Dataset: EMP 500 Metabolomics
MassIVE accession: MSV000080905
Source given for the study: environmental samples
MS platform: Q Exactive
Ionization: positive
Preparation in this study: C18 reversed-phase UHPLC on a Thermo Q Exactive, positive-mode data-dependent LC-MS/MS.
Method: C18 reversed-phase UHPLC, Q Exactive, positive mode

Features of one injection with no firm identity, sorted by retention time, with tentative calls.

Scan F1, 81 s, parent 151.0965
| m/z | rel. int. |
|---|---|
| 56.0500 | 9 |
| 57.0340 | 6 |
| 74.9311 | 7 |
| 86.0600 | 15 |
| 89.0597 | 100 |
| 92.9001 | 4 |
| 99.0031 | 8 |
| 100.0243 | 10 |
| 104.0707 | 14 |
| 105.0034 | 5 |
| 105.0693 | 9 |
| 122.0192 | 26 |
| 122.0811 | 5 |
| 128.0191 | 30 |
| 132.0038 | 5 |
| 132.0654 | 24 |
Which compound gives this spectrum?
C6H15O4+; most likely C6H14O4 as [M+H]+. No structure assigned.

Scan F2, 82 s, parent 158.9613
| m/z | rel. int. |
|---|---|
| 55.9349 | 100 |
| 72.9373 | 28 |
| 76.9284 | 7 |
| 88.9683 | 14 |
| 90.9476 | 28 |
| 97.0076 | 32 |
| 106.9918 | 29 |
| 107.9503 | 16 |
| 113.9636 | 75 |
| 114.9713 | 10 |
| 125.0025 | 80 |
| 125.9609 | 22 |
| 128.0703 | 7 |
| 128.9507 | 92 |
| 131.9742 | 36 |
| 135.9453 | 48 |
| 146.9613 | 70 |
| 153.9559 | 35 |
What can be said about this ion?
Likely inorganic or metal-containing ion. Confidence 0.80.

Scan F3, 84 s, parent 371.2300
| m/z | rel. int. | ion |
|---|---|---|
| 73.0287 | 11 | C3H5O2+ |
| 87.0441 | 9 | C4H7O2+ |
| 89.0597 | 100 | C4H9O2+ |
| 133.0858 | 65 | C6H13O3+ |
| 177.1121 | 12 | C8H17O4+ |
| 247.1200 | 5 |  |
| 327.2017 | 9 | C14H31O8+ (C2H4O lost) |
Best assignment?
Likely Octaethylene glycol, OCCOCCOCCOCCOCCOCCOCCOCCO or a close isomer (C16H34O9, [M+H]+). Confidence 0.77.
Structure candidates for C16H34O9 [M+H]+, most likely first: 0.46 Octaethylene glycol, OCCOCCOCCOCCOCCOCCOCCOCCO; 0.54 other

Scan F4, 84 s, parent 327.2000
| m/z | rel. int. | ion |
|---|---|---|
| 73.0286 | 11 | C3H5O2+ |
| 87.0443 | 7 | C4H7O2+ |
| 89.0597 | 100 | C4H9O2+ |
| 133.0858 | 47 | C6H13O3+ |
| 140.0376 | 31 |  |
| 151.1114 | 4 |  |
| 177.1120 | 11 | C8H17O4+ |
| 247.1177 | 6 | C11H19O6+ (C3H12O2 lost) |
| 283.1748 | 15 | C12H27O7+ (C2H4O lost) |
| 290.1414 | 9 |  |
| 308.1516 | 5 |  |
| 327.2022 | 4 | C14H31O8+ precursor |
Annotation?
Likely heptaethylene glycol, OCCOCCOCCOCCOCCOCCOCCO (C14H30O8, [M+H]+). Likely class: Organooxygen compounds. Confidence 0.72.
Structure candidates for C14H30O8 [M+H]+, most likely first: 0.72 heptaethylene glycol, OCCOCCOCCOCCOCCOCCOCCO; 0.28 other

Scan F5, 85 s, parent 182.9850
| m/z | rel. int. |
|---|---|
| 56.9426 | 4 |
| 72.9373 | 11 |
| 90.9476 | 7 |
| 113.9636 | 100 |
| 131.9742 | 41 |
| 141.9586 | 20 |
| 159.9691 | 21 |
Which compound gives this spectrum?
Likely inorganic or metal-containing ion. Confidence 0.80.

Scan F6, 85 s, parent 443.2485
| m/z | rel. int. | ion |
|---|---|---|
| 70.0654 | 5 |  |
| 72.0815 | 4 |  |
| 73.0286 | 100 | C3H5O2+ |
| 87.0710 | 4 |  |
| 89.0597 | 78 | C4H9O2+ |
| 133.0859 | 52 | C6H13O3+ |
| 177.1127 | 5 | C8H17O4+ |
| 201.1228 | 5 |  |
| 204.2426 | 3 |  |
| 223.7945 | 3 |  |
| 230.1032 | 5 |  |
| 295.2637 | 4 |  |
| 404.4734 | 3 |  |
Which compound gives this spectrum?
C19H39O11+; most likely C19H38O11 as [M+H]+. No structure assigned. Confidence 0.76.
Structure candidates for C19H38O11 [M+H]+, most likely first: 0.17 O=COCCOCCOCCOCCOCCOCCOCCOCCOCCO (in silico); 0.05 O=C(O)CCOCCOCCOCCOCCOCCOCCOCCOCCO; 0.78 other

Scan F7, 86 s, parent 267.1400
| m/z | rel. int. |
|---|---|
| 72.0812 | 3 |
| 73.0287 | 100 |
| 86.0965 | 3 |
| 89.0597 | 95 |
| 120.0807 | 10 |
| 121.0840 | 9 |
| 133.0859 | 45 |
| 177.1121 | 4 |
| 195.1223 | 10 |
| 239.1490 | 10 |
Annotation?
Fragments with one fitting formula: 89.0597 C4H9O2+, 73.0287 C3H5O2+. Often a marker: 89.0597 (polyethylene glycol unit); isomers are possible. No confident formula. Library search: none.

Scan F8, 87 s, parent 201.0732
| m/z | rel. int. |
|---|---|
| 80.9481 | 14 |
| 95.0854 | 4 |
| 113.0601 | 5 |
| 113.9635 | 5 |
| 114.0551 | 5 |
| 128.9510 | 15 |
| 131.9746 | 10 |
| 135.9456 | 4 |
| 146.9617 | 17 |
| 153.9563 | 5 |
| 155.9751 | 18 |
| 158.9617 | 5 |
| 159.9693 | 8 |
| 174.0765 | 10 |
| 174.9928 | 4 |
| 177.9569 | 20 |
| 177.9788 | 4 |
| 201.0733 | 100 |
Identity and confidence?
Likely inorganic or metal-containing ion. Confidence 0.80.

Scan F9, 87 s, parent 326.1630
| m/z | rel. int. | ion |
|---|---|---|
| 67.0546 | 4 | C5H7+ |
| 73.0287 | 4 | C3H5O2+ |
| 81.0700 | 5 | C6H9+ |
| 87.0441 | 12 | C4H7O2+ |
| 89.0597 | 30 | C4H9O2+ |
| 109.1010 | 6 | C8H13+ |
| 123.1168 | 4 | C9H15+ |
| 126.0219 | 14 | C2H8NO3S+ |
| 133.0860 | 15 | C6H13O3+ |
| 133.1012 | 12 | C10H13+ |
| 140.0376 | 100 | C3H10NO3S+ |
| 147.1169 | 5 | C11H15+ |
| 151.1116 | 12 | C10H15O+ |
| 165.1273 | 4 |  |
| 177.1120 | 4 |  |
| 247.1188 | 4 | C11H19O6+ (C2H9NS lost) |
| 290.1416 | 34 | C13H24NO4S+ (2 H2O lost) |
| 308.1518 | 17 | C13H26NO5S+ (H2O lost) |
What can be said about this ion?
Ion formula probably C13H28NO6S+. Another ion of the same compound would help confirm this. Confidence 0.78.

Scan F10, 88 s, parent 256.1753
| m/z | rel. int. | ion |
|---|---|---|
| 84.9599 | 18 |  |
| 87.0444 | 5 | C4H7O2+ |
| 89.0597 | 100 | C4H9O2+ |
| 133.0860 | 56 | C6H13O3+ |
| 151.0959 | 4 | C6H15O4+ |
| 158.9279 | 5 |  |
| 176.9385 | 14 |  |
| 177.1121 | 5 | C8H17O4+ (C2H9NO2 lost) |
| 186.9227 | 4 |  |
| 195.1221 | 4 |  |
| 204.9331 | 18 |  |
| 222.9435 | 5 |  |
| 232.9280 | 40 |  |
| 239.1487 | 48 | C10H23O6+ (NH3 lost) |
| 250.9384 | 27 |  |
What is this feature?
Likely pentaethylene glycol, OCCOCCOCCOCCOCCO or a close isomer (C10H22O6, [M+NH4]+). Likely class: Organooxygen compounds. Confidence 0.78.
Structure candidates for C10H22O6 [M+NH4]+, most likely first: 0.41 pentaethylene glycol, OCCOCCOCCOCCOCCO; 0.59 other

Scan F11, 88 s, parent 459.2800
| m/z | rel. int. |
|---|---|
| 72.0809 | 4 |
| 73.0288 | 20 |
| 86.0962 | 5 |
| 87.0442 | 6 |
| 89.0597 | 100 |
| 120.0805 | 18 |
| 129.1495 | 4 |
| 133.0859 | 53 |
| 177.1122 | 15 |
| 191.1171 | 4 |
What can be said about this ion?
Fragments with one fitting formula: 133.0859 C6H13O3+, 120.0805 C8H10N+, 89.0597 C4H9O2+, 87.0442 C4H7O2+, 86.0962 C5H12N+, 73.0288 C3H5O2+. Often a marker: 133.0859 (polyethylene glycol unit), 120.0805 (phenylalanine immonium), 89.0597 (polyethylene glycol unit); isomers are possible. Ranked ion formulas (unconfirmed): C21H39N4O7+ (95% of fragment height). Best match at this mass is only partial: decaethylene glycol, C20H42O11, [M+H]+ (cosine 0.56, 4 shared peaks).

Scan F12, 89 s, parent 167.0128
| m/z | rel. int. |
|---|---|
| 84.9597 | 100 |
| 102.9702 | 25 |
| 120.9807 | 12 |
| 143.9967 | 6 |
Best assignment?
Likely inorganic or metal-containing ion. Confidence 0.80.

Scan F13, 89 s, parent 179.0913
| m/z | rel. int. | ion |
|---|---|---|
| 58.0657 | 3 |  |
| 73.0287 | 100 | C3H5O2+ |
| 85.0285 | 5 | C4H5O2+ (C3H10O3 lost) |
| 89.0596 | 11 | C4H9O2+ (C3H6O3 lost) |
| 91.0541 | 4 |  |
| 119.0493 | 10 |  |
| 155.9748 | 10 |  |
Which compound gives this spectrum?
Ion formula probably C7H15O5+. Confidence 0.63.
Structure candidates for C7H14O5 [M+H]+, most likely first: 0.40 2-[2-(2-hydroxyethoxy)ethoxy]ethyl formate, O=COCCOCCOCCO; 0.60 other

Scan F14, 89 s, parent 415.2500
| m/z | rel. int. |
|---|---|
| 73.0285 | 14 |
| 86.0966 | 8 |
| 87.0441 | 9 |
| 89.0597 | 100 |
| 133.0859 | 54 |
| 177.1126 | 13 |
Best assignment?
Fragments with one fitting formula: 133.0859 C6H13O3+, 89.0597 C4H9O2+, 87.0441 C4H7O2+, 86.0966 C5H12N+, 73.0285 C3H5O2+. Often a marker: 133.0859 (polyethylene glycol unit), 89.0597 (polyethylene glycol unit); isomers are possible. No confident formula. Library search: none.

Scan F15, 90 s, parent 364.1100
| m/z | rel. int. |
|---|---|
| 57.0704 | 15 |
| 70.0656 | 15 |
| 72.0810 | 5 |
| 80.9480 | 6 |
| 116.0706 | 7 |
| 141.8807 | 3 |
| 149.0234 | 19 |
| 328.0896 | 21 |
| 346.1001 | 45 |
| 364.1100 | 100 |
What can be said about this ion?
Precursor loses H2O to 346.1001, 2 H2O to 328.0896. Ranked ion formulas (unconfirmed): C21H19NO3P+ (87% of fragment height); C22H19ClNO2+ (87% of fragment height); C17H16F2N3O4+ (87% of fragment height). If right, neutral C21H18NO3P, [M+H]+. Under C21H19NO3P+: assigned ions: 72.0810 C4H10N+, 70.0656 C4H8N+, 57.0704 C4H9+. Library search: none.

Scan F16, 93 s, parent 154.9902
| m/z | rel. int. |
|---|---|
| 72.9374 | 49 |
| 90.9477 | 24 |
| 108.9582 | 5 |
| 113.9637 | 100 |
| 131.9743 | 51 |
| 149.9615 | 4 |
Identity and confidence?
Likely inorganic or metal-containing ion. Confidence 0.80.

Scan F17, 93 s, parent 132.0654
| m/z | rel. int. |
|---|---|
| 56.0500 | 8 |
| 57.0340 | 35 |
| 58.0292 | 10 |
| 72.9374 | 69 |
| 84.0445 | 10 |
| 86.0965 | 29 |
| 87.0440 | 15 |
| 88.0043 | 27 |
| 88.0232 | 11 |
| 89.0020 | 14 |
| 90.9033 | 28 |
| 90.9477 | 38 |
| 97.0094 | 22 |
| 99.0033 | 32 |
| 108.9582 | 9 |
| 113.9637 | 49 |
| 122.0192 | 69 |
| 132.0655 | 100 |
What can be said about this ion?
Ion formula probably C5H10NO3+. Much of the strong signal is not assigned to this ion.

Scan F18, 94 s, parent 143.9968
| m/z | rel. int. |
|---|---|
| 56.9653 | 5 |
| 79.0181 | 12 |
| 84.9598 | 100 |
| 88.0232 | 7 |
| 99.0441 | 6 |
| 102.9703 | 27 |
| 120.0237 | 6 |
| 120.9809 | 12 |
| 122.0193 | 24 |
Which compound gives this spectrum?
Fragments with one fitting formula: 79.0181 C5H3O+. No confident formula. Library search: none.

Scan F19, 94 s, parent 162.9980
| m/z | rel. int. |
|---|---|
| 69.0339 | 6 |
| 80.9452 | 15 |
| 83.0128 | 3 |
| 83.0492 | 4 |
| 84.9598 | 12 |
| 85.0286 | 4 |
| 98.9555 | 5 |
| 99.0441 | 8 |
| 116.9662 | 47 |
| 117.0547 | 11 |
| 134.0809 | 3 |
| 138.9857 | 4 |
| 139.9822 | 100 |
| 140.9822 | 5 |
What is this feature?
Likely inorganic or metal-containing ion. A better scan would help confirm this. Confidence 0.78.

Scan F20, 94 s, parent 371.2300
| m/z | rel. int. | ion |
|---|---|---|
| 73.0287 | 13 | C3H5O2+ |
| 86.0967 | 6 |  |
| 87.0440 | 11 | C4H7O2+ |
| 89.0598 | 100 | C4H9O2+ |
| 129.1022 | 5 |  |
| 133.0859 | 62 | C6H13O3+ |
| 177.1119 | 13 | C8H17O4+ |
| 327.2022 | 11 | C14H31O8+ (C2H4O lost) |
What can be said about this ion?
Likely Octaethylene glycol, OCCOCCOCCOCCOCCOCCOCCOCCO or a close isomer (C16H34O9, [M+H]+). Confidence 0.77.
Structure candidates for C16H34O9 [M+H]+, most likely first: 0.46 Octaethylene glycol, OCCOCCOCCOCCOCCOCCOCCOCCO; 0.54 other

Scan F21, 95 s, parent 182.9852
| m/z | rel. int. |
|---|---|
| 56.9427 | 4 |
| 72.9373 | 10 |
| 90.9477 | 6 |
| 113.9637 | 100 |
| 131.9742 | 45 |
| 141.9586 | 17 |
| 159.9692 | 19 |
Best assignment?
Likely inorganic or metal-containing ion. Confidence 0.80.

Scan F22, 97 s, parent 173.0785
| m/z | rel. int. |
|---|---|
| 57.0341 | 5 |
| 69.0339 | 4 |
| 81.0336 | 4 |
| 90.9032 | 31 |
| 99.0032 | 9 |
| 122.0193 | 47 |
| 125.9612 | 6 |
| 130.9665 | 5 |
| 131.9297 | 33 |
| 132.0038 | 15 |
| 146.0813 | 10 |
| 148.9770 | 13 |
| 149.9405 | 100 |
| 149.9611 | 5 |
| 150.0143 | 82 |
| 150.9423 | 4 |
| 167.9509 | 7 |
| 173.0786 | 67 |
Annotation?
Ion formula probably C6H14NaO4+. A better scan would help confirm this. Much of the strong signal is not assigned to this ion.

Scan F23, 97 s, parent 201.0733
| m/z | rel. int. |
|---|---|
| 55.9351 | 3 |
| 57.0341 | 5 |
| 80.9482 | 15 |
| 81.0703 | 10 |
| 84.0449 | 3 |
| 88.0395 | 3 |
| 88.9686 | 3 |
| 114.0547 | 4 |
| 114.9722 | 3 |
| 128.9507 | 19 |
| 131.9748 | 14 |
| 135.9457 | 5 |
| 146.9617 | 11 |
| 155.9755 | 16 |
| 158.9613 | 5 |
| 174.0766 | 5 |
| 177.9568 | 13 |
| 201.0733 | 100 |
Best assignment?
Likely inorganic or metal-containing ion. Confidence 0.80.

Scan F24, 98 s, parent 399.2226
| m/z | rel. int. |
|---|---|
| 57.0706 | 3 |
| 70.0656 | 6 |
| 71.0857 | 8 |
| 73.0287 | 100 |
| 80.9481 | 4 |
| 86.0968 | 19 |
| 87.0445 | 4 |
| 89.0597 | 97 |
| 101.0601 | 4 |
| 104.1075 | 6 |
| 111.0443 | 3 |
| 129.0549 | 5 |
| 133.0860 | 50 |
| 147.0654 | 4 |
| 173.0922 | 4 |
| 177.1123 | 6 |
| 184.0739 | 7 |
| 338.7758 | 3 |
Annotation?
Fragments with one fitting formula: 133.0860 C6H13O3+, 129.0549 C6H9O3+, 104.1075 C5H14NO+, 89.0597 C4H9O2+, 86.0968 C5H12N+, 73.0287 C3H5O2+, 71.0857 C5H11+, 70.0656 C4H8N+. Often a marker: 133.0860 (polyethylene glycol unit), 89.0597 (polyethylene glycol unit); isomers are possible. Ranked ion formulas (unconfirmed): C18H31N4O6+ (92% of fragment height). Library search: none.

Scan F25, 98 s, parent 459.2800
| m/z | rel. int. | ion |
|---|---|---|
| 70.0656 | 6 | C4H8N+ |
| 72.0810 | 47 | C4H10N+ |
| 73.0288 | 15 | C3H5O2+ |
| 86.0966 | 25 | C5H12N+ |
| 87.0443 | 6 | C4H7O2+ |
| 89.0598 | 100 | C4H9O2+ |
| 116.0709 | 4 |  |
| 117.0185 | 3 |  |
| 133.0612 | 5 | C4H9N2O3+ |
| 133.0858 | 52 | C6H13O3+ |
| 177.1121 | 6 | C8H17O4+ |
| 225.1254 | 6 |  |
| 260.8765 | 3 |  |
Annotation?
C21H39N4O7+; most likely C21H38N4O7 as [M+H]+. No structure assigned. A better scan would help confirm this. Confidence 0.92.
